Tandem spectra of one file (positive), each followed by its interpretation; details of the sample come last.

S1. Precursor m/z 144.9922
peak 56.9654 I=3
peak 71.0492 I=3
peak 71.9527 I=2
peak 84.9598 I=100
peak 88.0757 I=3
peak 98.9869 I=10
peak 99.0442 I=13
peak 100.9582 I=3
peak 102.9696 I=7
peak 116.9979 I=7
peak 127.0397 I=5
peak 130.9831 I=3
Reads as inorganic or metal-containing ion. A better scan would help confirm this. The spectrum may be mixed. Eluted at 504 s. Energy setting: 32.

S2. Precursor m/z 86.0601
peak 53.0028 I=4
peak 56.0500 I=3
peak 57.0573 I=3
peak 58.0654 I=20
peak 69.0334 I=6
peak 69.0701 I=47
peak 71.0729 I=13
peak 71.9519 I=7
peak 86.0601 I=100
The ion is C4H8NO+. Possibly formed in the source. The spectrum may be mixed. Eluted at 504 s. Energy setting: 32.

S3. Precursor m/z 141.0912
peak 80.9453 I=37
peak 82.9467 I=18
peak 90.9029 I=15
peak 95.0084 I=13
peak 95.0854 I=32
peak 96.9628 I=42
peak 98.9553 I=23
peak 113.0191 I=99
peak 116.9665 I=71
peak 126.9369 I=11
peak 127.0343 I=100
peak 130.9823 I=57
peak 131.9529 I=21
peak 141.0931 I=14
Ion formula probably C8H13O2+. This spectrum alone may not be enough to confirm it. Much of the strong signal is not assigned to this ion. The spectrum may be mixed. Eluted at 504 s. Energy setting: 32.

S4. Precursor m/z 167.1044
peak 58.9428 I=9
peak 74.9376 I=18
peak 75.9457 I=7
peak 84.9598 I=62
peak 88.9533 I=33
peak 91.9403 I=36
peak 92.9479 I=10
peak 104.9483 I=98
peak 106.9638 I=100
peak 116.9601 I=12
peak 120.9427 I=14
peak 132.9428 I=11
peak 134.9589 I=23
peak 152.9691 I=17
Reads as inorganic or metal-containing ion. The spectrum may be mixed. Eluted at 504 s. Energy setting: 32.

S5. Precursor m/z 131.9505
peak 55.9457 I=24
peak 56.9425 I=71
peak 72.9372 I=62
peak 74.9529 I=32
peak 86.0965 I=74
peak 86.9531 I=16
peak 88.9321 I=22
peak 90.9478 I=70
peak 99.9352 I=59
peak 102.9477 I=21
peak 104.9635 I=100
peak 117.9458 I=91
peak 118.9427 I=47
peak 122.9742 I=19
Reads as inorganic or metal-containing ion. The spectrum may be mixed. Eluted at 504 s. Energy setting: 32.

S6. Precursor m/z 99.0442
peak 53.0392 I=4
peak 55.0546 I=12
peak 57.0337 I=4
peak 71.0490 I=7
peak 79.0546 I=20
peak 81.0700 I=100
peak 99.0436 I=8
Ion formula probably C5H7O2+. Possibly formed in the source. The spectrum may be mixed. Eluted at 504 s. Energy setting: 32.

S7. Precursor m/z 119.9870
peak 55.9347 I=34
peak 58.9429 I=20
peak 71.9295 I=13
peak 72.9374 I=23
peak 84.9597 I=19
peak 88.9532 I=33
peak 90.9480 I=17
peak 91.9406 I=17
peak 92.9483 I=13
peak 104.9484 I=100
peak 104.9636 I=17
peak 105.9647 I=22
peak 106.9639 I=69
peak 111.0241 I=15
Reads as inorganic or metal-containing ion. The spectrum may be mixed. Eluted at 504 s. Energy setting: 32.

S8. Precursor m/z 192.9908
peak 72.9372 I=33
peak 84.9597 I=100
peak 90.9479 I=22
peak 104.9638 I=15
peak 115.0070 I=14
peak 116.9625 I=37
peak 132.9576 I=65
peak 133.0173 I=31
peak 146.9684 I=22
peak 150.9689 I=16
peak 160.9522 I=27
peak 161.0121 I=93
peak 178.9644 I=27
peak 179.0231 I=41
Reads as inorganic or metal-containing ion. The spectrum may be mixed. Eluted at 504 s. Energy setting: 32.

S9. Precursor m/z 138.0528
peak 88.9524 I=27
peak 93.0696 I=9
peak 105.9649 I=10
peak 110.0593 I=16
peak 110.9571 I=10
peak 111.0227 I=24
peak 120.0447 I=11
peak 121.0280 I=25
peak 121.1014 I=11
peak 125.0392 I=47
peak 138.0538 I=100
Unassigned. The spectrum may be mixed. Eluted at 504 s. Energy setting: 32.

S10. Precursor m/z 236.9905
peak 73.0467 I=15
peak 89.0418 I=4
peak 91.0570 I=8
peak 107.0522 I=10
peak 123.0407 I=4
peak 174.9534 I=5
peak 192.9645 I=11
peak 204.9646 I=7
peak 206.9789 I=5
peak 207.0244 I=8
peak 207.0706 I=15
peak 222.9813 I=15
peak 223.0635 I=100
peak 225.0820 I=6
Reads as siloxane background ion. The spectrum may be mixed. Eluted at 505 s. Energy setting: 32.

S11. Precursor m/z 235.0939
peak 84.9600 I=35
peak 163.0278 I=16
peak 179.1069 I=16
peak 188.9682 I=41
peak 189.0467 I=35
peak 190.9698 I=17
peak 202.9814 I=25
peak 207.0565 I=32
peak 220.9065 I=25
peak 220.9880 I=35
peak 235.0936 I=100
Ion formula probably C11H16NaO4+. Another ion of the same compound would help confirm this. The spectrum may be mixed. Eluted at 505 s. Energy setting: 32.

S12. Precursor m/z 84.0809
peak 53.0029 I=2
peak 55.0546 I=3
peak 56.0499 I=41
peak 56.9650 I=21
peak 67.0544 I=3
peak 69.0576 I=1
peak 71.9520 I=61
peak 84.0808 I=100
The ion is C5H10N+. The spectrum may be mixed. Eluted at 505 s. Energy setting: 32.

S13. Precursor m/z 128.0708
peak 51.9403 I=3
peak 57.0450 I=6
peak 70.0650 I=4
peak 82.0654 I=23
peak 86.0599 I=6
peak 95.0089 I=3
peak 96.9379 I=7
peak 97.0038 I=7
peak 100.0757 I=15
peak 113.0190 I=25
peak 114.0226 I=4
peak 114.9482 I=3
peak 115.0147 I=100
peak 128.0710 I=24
The ion is C6H10NO2+. A better scan would help confirm this. Much of the strong signal is not assigned to this ion. The spectrum may be mixed. Eluted at 505 s. Energy setting: 32.

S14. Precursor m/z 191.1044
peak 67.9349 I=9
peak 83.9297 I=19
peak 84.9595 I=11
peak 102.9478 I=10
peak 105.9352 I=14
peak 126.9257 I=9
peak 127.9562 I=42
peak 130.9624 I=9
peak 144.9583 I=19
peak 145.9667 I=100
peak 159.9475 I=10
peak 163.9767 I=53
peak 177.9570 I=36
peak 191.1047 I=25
Reads as inorganic or metal-containing ion. The spectrum may be mixed. Eluted at 505 s. Energy setting: 32.

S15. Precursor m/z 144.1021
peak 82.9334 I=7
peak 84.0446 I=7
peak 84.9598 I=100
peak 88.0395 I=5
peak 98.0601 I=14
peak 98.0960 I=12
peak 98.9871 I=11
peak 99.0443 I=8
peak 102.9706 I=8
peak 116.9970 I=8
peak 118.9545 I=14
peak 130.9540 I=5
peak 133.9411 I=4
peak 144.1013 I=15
The ion is C7H14NO2+. Much of the strong signal is not assigned to this ion. The spectrum may be mixed. Eluted at 505 s. Energy setting: 32.

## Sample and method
Species: Homo sapiens
MS platform: Thermo Q Exactive HF-X Orbitrap
Material: NIST SRM 1950 blood plasma
Run type: standard
Run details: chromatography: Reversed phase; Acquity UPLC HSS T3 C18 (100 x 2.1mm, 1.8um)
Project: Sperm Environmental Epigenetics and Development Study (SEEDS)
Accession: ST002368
